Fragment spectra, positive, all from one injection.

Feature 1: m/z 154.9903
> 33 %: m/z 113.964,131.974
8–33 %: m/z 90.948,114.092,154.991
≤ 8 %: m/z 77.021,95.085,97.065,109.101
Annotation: Probably not a sample metabolite as such: iron adduct ion, FeC4H7N2O+. Observed at 7.2 min.

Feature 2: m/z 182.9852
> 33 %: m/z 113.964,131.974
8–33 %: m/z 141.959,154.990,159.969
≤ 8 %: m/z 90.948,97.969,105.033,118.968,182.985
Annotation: Reads as inorganic or metal-containing ion. Observed at 7.2 min.

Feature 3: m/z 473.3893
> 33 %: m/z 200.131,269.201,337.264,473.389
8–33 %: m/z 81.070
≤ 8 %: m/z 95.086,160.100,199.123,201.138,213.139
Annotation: Formula candidates: C33H49N2+, score 0.88. Assuming C33H49N2+: peaks explained: 337.264 C23H33N2+, 269.201 C18H25N2+, 95.086 C7H11+, 81.070 C6H9+. Observed at 7.2 min.

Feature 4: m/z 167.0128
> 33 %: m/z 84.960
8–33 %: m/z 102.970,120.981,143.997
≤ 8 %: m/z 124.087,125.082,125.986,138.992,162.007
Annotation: Reads as inorganic or metal-containing ion. Observed at 7.3 min.

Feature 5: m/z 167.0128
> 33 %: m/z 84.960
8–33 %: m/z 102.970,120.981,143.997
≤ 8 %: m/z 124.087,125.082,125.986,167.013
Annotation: Reads as inorganic or metal-containing ion. Observed at 7.4 min.

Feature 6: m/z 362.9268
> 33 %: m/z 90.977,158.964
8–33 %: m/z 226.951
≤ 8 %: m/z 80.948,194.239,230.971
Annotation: Probably not a sample metabolite as such: salt cluster ion, C5H5O10Na6+. Observed at 7.4 min.

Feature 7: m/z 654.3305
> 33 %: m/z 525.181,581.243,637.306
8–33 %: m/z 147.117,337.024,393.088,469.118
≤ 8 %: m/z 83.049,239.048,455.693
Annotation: [M+NH4]+ of C33H50O8P2; best candidate, uncertain: CC(C)(C)c1ccc(OP2(=O)OCC3(CO2)COP(=O)(Oc2ccc(C(C)(C)C)cc2C(C)(C)C)OC3)c(C(C)(C)C)c1. Observed at 7.4 min.
Fragment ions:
83.049 = C5H7O+
147.117 = C11H15+
239.048 = C11H12O4P+
337.024 = C11H15O8P2+
393.088 = C15H23O8P2+
469.118 = C21H27O8P2+
525.181 = C25H35O8P2+
581.243 = C29H43O8P2+ (loss of C4H11N)
637.306 = C33H51O8P2+ (loss of NH3)
Candidates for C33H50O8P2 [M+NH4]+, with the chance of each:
CC(C)(C)c1ccc(OP2(=O)OCC3(CO2)COP(=O)(Oc2ccc(C(C)(C)C)cc2C(C)(C)C)OC3)c(C(C)(C)C)c1: 0.66
not listed: 0.34

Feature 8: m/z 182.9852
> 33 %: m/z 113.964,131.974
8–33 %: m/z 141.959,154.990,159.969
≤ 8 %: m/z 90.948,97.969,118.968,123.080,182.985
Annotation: Reads as inorganic or metal-containing ion. Observed at 7.4 min.

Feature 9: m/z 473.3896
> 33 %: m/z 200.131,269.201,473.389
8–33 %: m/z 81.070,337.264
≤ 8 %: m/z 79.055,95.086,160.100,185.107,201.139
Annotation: Formula candidates: C33H49N2+, score 0.88. Assuming C33H49N2+: fragment formulas: 337.264 C23H33N2+, 269.201 C18H25N2+, 95.086 C7H11+, 81.070 C6H9+. Observed at 7.4 min.

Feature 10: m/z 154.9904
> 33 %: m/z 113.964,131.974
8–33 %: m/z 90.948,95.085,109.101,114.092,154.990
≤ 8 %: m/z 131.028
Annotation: Probably not a sample metabolite as such: iron adduct ion, FeC4H7N2O+. Observed at 7.4 min.

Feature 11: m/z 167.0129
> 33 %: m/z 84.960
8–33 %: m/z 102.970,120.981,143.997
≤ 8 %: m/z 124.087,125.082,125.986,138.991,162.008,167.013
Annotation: Reads as inorganic or metal-containing ion. Observed at 7.4 min.

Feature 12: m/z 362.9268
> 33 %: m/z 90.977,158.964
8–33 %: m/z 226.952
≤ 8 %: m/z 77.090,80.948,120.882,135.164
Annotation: Reads as inorganic or metal-containing ion. Observed at 7.5 min.

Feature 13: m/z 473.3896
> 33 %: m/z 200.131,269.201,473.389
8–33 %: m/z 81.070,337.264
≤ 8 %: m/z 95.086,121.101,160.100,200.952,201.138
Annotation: Formula candidates: C33H49N2+, score 0.86. Assuming C33H49N2+: assigned ions: 337.264 C23H33N2+, 269.201 C18H25N2+, 95.086 C7H11+, 81.070 C6H9+. Observed at 7.5 min.

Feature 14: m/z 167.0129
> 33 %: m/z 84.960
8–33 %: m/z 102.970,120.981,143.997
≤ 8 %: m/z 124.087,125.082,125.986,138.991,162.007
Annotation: Reads as inorganic or metal-containing ion. Observed at 7.5 min.

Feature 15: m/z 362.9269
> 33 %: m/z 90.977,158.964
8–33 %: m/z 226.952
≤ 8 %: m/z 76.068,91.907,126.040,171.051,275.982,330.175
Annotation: Probably not a sample metabolite as such: salt cluster ion, C5H5O10Na6+. Observed at 7.6 min.

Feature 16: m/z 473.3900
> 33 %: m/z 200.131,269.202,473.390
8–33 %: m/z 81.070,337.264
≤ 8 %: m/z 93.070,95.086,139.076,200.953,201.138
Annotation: Formula candidates: C33H49N2+, score 0.86. Assuming C33H49N2+: assigned ions: 337.264 C23H33N2+, 269.202 C18H25N2+, 95.086 C7H11+, 81.070 C6H9+. Observed at 7.6 min.

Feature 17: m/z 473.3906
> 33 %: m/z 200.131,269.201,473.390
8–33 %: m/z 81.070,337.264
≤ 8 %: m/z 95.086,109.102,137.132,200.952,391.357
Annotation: Formula candidates: C33H49N2+, score 0.45. By mass alone: 95.086 C7H11+, 81.070 C6H9+. Observed at 7.7 min.

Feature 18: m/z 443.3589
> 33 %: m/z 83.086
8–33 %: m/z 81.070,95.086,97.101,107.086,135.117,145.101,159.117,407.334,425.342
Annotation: Formula candidates: C23H47N4O4+, score 0.19. By mass alone: 159.117 C12H15+, 145.101 C11H13+, 135.117 C10H15+, 107.086 C8H11+, 97.101 C7H13+, 95.086 C7H11+, 83.086 C6H11+, 81.070 C6H9+. Observed at 7.7 min.

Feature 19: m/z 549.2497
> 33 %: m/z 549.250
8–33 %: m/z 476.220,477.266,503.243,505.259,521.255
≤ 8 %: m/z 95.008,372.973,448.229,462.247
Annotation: Tentative composition C33H33N4O4+. Observed at 7.7 min.
Fragment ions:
448.229 = C31H30NO2+
477.266 = C31H33N4O+ (loss of C2O3)
503.243 = C32H31N4O2+ (loss of CH2O2)
505.259 = C32H33N4O2+ (loss of CO2)
521.255 = C32H33N4O3+ (loss of CO)
549.250 = C33H33N4O4+ (precursor)
Candidates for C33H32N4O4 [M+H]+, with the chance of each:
C=Cc1c(C)c2cc3nc4c5c6[nH]c(cc7nc(cc1[nH]2)C(C)=C7CC)c(C)c6C(=O)OC5(O)C(=O)CCC4C3C: 0.09
C=CC1=C(C)c2cc3[nH]c(c4c5[nH]c(cc6nc(cc1n2)C(C)=C6CC)c(C)c5C(=O)OC4=O)C(CCC=O)C3C (in silico): 0.05
not listed: 0.86

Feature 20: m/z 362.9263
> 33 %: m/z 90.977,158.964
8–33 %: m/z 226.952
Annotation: Probably not a sample metabolite as such: salt cluster ion, C5H5O10Na6+. Observed at 7.9 min.

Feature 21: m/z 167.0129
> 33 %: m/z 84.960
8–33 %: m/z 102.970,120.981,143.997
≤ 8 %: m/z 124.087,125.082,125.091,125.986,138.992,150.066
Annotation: Reads as inorganic or metal-containing ion. Observed at 7.9 min.

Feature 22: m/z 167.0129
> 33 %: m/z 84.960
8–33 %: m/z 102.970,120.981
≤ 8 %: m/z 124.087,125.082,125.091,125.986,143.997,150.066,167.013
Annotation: Reads as inorganic or metal-containing ion. Observed at 8.1 min.

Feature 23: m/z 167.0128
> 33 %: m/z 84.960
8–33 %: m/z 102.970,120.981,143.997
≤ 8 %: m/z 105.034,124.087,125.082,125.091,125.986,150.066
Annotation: Reads as inorganic or metal-containing ion. Observed at 8.2 min.

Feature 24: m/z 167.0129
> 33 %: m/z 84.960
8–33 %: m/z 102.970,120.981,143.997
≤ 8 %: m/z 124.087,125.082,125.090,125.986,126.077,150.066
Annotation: Reads as inorganic or metal-containing ion. Observed at 8.2 min.

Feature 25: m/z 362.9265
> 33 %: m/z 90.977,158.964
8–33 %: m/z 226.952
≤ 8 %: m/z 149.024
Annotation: Probably not a sample metabolite as such: salt cluster ion, C5H5O10Na6+. Observed at 8.4 min.

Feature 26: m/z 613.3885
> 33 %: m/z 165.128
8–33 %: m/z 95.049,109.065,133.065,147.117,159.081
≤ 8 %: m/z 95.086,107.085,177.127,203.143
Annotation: Formula candidates: C40H53O5+, score 0.70. If right, neutral C40H52O5, [M+H]+. Assuming C40H53O5+: fragments: 203.143 C14H19O+, 165.128 C11H17O+, 159.081 C11H11O+, 147.117 C11H15+, 133.065 C9H9O+, 109.065 C7H9O+, 107.085 C8H11+, 95.049 C6H7O+. Observed at 8.5 min.

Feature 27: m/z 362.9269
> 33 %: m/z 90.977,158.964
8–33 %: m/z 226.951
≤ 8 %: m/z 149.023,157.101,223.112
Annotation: Probably not a sample metabolite as such: salt cluster ion, C5H5O10Na6+. Observed at 8.6 min.

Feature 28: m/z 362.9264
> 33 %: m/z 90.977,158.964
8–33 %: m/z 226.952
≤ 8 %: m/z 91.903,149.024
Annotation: Probably not a sample metabolite as such: salt cluster ion, C5H5O10Na6+. Observed at 8.7 min.

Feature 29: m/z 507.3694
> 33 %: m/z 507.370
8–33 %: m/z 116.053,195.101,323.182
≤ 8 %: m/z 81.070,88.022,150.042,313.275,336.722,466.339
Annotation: By mass alone: 81.070 C6H9+. Observed at 8.7 min.

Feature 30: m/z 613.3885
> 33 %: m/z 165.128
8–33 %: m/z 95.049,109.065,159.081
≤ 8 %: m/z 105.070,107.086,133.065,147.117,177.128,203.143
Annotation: Formula candidates: C40H53O5+, score 0.68; C33H58O8P+, score 0.22. If right, neutral C40H52O5, [M+H]+. Assuming C40H53O5+: peaks explained: 203.143 C14H19O+, 165.128 C11H17O+, 159.081 C11H11O+, 147.117 C11H15+, 133.065 C9H9O+, 109.065 C7H9O+, 107.086 C8H11+, 105.070 C8H9+, 95.049 C6H7O+. Observed at 8.7 min.

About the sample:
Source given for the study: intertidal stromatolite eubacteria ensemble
Mass spectrometer: Q Exactive
Preparation in this study: Stromatolite extracts and Combiflash C18 fractions analysed by LC-MS/MS on a Q Exactive.
Study design: Stromatolite samples from an intertidal pool were profiled by LC-MS/MS for natural products. Four subsamples (flags) were extracted, and one bulk extract was separated into C18 flash chromatography fractions.
Setting: intertidal pool
Study: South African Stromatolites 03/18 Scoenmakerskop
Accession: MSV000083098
